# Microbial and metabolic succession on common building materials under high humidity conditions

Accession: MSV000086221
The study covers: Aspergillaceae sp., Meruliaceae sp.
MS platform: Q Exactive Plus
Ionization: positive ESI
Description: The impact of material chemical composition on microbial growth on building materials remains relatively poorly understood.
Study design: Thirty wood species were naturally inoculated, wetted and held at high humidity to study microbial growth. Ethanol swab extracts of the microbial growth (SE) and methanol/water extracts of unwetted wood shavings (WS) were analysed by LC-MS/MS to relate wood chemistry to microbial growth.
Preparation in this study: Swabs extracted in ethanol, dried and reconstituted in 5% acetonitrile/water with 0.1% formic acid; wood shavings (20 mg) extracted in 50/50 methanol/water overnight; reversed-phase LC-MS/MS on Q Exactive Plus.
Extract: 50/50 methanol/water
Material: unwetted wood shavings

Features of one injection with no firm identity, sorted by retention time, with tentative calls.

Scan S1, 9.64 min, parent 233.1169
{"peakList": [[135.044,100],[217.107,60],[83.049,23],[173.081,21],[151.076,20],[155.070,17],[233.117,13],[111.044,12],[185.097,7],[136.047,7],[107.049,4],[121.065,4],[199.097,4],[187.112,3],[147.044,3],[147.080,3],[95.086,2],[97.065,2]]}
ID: Composition C14H17O3+; not identified further. This scan alone may not settle the call. Estimated probability 0.96.
Fragment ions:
  83.049 C5H7O+
  111.044 C6H7O2+
  135.044 C8H7O2+ (C6H10O lost)
  151.076 C9H11O2+ (C5H6O lost)
  155.070 C8H11O3+ (C6H6 lost)
  185.097 C13H13O+ (CH4O2 lost)
  233.117 C14H17O3+ precursor

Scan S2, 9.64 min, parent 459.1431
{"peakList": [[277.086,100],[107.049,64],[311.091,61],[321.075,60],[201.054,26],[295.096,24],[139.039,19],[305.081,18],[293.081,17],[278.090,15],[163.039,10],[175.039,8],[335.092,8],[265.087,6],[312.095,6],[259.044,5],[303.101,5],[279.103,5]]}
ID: Fragments with one fitting formula: 139.039 C7H7O3+, 107.049 C7H7O+. Tentative formulas, best first: C19H27N2O9S+, score 0.42.

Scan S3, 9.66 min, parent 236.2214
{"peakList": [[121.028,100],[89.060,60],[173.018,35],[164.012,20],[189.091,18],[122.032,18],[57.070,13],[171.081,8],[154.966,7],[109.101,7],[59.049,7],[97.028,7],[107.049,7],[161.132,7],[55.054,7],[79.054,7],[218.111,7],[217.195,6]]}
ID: Composition C12H30NO3+; not identified further. This scan alone may not settle the call.

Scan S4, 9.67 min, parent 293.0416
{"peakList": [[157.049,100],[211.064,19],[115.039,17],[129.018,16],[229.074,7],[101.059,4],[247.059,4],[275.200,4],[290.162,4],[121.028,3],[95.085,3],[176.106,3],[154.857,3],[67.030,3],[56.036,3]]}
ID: Best ion formula, uncertain: C15H10NaO5+. This ion alone may not settle the call.

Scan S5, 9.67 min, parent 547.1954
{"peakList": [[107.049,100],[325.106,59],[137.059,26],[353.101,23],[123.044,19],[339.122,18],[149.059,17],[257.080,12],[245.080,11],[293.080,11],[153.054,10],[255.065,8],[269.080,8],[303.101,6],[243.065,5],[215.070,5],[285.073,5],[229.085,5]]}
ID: Best ion formula, uncertain: C31H31O9+. Estimated probability 0.51.
Fragment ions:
  107.049 C7H7O+
  123.044 C7H7O2+
  137.059 C8H9O2+
  149.059 C9H9O2+
  153.054 C8H9O3+
  215.070 C13H11O3+
  229.085 C14H13O3+
  243.065 C14H11O4+
  245.080 C14H13O4+
  255.065 C15H11O4+
  257.080 C15H13O4+
  269.080 C16H13O4+
  293.080 C18H13O4+
  303.101 C20H15O3+
  325.106 C19H17O5+
  339.122 C20H19O5+
  353.101 C20H17O6+

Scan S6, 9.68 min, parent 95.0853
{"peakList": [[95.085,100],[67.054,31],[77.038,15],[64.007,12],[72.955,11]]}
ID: Composition C7H11+; not identified further.

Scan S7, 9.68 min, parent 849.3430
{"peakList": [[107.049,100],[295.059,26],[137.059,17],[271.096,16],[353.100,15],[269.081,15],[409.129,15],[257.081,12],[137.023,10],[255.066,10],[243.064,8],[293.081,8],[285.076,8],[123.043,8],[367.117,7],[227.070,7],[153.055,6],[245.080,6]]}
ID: Fragments with one fitting formula: 153.055 C8H9O3+, 107.049 C7H7O+.

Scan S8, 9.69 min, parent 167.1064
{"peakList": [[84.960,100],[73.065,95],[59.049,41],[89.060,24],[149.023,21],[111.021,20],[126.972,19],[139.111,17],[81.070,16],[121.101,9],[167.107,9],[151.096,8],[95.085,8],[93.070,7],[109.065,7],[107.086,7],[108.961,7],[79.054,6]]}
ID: Composition C10H15O2+; not identified further. Estimated probability 0.93.
Fragment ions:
  59.049 C3H7O+
  73.065 C4H9O+ (C6H6O lost)
  79.054 C6H7+ (C4H8O2 lost)
  81.070 C6H9+ (C4H6O2 lost)
  93.070 C7H9+ (C3H6O2 lost)
  95.085 C7H11+ (C3H4O2 lost)
  107.086 C8H11+ (C2H4O2 lost)
  109.065 C7H9O+ (C3H6O lost)
  121.101 C9H13+ (CH2O2 lost)
  139.111 C9H15O+ (CO lost)
  167.107 C10H15O2+ precursor

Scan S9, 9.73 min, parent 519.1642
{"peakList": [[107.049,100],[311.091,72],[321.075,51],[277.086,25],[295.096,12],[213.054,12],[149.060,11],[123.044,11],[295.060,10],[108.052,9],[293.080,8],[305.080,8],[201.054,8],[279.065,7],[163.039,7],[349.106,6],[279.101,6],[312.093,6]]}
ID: Fragments with one fitting formula: 123.044 C7H7O2+, 107.049 C7H7O+.

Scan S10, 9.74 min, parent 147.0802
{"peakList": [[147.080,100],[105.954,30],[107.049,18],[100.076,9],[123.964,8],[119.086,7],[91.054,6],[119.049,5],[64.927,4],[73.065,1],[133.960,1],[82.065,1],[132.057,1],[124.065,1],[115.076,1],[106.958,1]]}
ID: Best ion formula, uncertain: C10H11O+. Possibly formed in the source.

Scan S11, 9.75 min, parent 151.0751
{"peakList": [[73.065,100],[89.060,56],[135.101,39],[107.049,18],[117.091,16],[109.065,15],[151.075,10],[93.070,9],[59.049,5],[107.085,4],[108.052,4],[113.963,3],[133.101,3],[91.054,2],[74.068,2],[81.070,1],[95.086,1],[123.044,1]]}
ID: Composition C9H11O2+; not identified further.

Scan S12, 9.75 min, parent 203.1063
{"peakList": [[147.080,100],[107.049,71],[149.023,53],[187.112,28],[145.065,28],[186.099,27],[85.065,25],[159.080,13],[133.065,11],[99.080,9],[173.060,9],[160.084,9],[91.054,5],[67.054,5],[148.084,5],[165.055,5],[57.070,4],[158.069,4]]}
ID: Best ion formula, uncertain: C13H15O2+. Estimated probability 0.86.
Fragment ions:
  57.070 C4H9+
  67.054 C5H7+
  85.065 C5H9O+
  91.054 C7H7+
  99.080 C6H11O+
  107.049 C7H7O+ (C6H8O lost)
  133.065 C9H9O+ (C4H6O lost)
  145.065 C10H9O+ (C3H6O lost)
  147.080 C10H11O+ (C3H4O lost)
  159.080 C11H11O+ (C2H4O lost)
  173.060 C11H9O2+ (C2H6 lost)

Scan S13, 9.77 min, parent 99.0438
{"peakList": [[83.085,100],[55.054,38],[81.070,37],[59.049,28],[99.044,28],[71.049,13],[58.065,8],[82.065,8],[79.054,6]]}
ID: Composition C5H7O2+; not identified further. Possibly formed in the source. Some main peaks are unassigned, so the spectrum may be mixed.

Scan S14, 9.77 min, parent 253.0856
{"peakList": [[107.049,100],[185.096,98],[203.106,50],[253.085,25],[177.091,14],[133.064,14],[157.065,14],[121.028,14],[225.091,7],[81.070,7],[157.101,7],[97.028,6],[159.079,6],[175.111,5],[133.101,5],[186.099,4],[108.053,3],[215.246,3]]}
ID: Best ion formula, uncertain: C16H13O3+. Estimated probability 0.81.
Fragment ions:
  97.028 C5H5O2+
  107.049 C7H7O+
  121.028 C7H5O2+
  133.064 C9H9O+
  157.065 C11H9O+ (C5H4O2 lost)
  225.091 C15H13O2+ (CO lost)
  253.085 C16H13O3+ precursor

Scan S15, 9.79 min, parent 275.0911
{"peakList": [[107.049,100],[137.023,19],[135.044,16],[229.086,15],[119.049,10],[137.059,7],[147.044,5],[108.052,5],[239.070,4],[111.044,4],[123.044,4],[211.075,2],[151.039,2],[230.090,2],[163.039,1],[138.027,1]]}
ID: [M+H]+ of C15H14O5; a weak lead is 4,2',4',alpha-Tetrahydroxydihydrochalcone, O=C(c1ccc(O)cc1O)C(O)Cc1ccc(O)cc1 or something close to it. Estimated probability 0.51.
Ranked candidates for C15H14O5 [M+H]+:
  4,2',4',alpha-Tetrahydroxydihydrochalcone, O=C(c1ccc(O)cc1O)C(O)Cc1ccc(O)cc1: 35%
  not listed: 65%
Fragment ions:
  107.049 C7H7O+
  119.049 C8H7O+
  135.044 C8H7O2+
  137.023 C7H5O3+
  137.059 C8H9O2+
  147.044 C9H7O2+
  229.086 C14H13O3+ (CH2O2 lost)
  239.070 C15H11O3+ (2 H2O lost)

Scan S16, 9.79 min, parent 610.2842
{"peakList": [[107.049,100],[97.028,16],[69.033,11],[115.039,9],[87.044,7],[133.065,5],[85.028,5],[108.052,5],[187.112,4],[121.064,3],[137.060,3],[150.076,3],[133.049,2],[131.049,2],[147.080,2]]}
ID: Fragments with one fitting formula: 115.039 C5H7O3+, 107.049 C7H7O+, 97.028 C5H5O2+, 87.044 C4H7O2+, 85.028 C4H5O2+, 69.033 C4H5O+. Tentative formulas, best first: C30H44NO12+, score 0.49.

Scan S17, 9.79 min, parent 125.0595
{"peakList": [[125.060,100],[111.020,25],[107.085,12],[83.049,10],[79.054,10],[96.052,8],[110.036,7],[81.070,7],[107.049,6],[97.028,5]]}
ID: C7H9O2+; most likely C7H8O2 as [M+H]+. No structure assigned. Estimated probability 0.90.
Ranked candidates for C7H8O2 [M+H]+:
  2-Acetyl-5-methylfuran, CC(=O)c1ccc(C)o1: 20%
  8-oxabicyclo[3.2.1]oct-6-en-3-one, O=C1CC2C=CC(C1)O2: 3%
  not listed: 77%
Fragment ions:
  79.054 C6H7+ (CH2O2 lost)
  81.070 C6H9+ (CO2 lost)
  83.049 C5H7O+ (C2H2O lost)
  97.028 C5H5O2+ (C2H4 lost)
  107.049 C7H7O+ (H2O lost)
  110.036 C6H6O2+•
  125.060 C7H9O2+ precursor

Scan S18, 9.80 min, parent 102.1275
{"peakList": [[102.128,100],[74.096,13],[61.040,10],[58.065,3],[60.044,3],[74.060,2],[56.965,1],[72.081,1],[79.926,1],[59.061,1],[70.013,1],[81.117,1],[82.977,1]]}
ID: Tentatively Triethylamine, CCN(CC)CC (C6H15N, [M+H]+). Class: Organonitrogen compounds. Estimated probability 0.69.
Ranked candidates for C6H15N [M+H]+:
  Triethylamine, CCN(CC)CC: 69%
  hexylamine, CCCCCCN: 4%
  not listed: 27%
Fragment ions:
  58.065 C3H8N+ (C3H8 lost)
  72.081 C4H10N+ (C2H6 lost)
  74.096 C4H12N+ (C2H4 lost)
  102.128 C6H16N+ precursor

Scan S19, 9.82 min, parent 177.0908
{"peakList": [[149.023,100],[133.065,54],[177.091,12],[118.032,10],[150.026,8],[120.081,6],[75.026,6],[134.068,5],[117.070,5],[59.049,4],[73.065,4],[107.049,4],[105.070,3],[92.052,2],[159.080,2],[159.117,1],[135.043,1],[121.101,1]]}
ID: Best ion formula, uncertain: C11H13O2+. Possibly formed in the source. Some main peaks are unassigned, so the spectrum may be mixed.

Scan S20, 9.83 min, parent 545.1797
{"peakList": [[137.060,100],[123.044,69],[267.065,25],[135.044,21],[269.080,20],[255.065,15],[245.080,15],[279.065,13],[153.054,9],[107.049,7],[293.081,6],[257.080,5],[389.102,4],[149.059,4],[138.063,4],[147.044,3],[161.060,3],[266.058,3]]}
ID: Best ion formula, uncertain: C31H29O9+. Estimated probability 0.60.
Fragment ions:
  107.049 C7H7O+
  123.044 C7H7O2+
  135.044 C8H7O2+
  137.060 C8H9O2+
  153.054 C8H9O3+
  245.080 C14H13O4+
  255.065 C15H11O4+
  257.080 C15H13O4+
  267.065 C16H11O4+
  269.080 C16H13O4+
  279.065 C17H11O4+
  293.081 C18H13O4+
  389.102 C23H17O6+

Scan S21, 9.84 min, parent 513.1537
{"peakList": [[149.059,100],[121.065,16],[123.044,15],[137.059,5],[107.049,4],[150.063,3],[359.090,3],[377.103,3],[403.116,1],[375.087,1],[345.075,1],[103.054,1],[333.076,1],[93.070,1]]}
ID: C30H25O8+; most likely C30H24O8 as [M+H]+. No structure assigned. This scan alone may not settle the call. Estimated probability 0.84.
Fragment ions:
  121.065 C8H9O+
  123.044 C7H7O2+
  137.059 C8H9O2+
  149.059 C9H9O2+

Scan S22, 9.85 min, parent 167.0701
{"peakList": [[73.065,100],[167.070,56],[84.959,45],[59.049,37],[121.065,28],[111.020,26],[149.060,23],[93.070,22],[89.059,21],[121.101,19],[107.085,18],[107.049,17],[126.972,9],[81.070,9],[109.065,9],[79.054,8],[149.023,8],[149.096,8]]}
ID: C9H11O3+; most likely C9H10O3 as [M+H]+. No structure assigned.

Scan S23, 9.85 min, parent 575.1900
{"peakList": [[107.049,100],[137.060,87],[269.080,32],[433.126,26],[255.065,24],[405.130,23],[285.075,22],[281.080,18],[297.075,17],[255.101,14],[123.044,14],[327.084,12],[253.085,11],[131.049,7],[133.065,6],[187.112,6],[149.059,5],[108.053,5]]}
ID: Fragments with one fitting formula: 123.044 C7H7O2+, 107.049 C7H7O+.

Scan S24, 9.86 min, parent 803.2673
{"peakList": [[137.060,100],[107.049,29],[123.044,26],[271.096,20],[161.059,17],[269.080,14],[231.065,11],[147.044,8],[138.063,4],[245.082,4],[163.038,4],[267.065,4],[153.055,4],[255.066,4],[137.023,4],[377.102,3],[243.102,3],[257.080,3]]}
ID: Fragments with one fitting formula: 123.044 C7H7O2+, 107.049 C7H7O+.

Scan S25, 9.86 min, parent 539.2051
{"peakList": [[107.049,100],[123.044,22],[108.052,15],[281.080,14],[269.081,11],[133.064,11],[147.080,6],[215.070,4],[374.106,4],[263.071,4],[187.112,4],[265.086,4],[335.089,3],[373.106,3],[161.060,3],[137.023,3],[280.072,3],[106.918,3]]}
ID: Fragments with one fitting formula: 123.044 C7H7O2+, 107.049 C7H7O+. Tentative formulas, best first: C25H35N2O9S+, score 0.08.
